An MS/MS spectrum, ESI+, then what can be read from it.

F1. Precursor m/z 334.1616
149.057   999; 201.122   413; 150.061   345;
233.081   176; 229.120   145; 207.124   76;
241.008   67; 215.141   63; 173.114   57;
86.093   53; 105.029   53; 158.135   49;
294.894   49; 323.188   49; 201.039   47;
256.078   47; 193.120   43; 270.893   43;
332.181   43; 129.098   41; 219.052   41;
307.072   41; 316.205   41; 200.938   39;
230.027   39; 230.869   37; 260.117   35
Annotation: Best ion formula, uncertain: C13H24N3O7+. This spectrum alone may not be enough to confirm it. Estimated probability 0.64. Eluted at 0.7 min.
Annotated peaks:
105.029: C2H5N2O3+
193.120: C12H17O2+
201.039: C8H9O6+
201.122: C9H17N2O3+
256.078: C11H14NO6+ (loss of C2H10N2O)
Chance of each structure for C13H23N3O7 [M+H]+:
Asp-Val-Thr, CC(C)C(NC(=O)C(N)CC(=O)O)C(=O)NC(C(=O)O)C(C)O, p=0.26
not listed, p=0.74

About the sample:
Species: Homo sapiens
Mass spectrometer: maXis
Clinical group: healthy
Material: feces
Dataset: DrugMetabolism
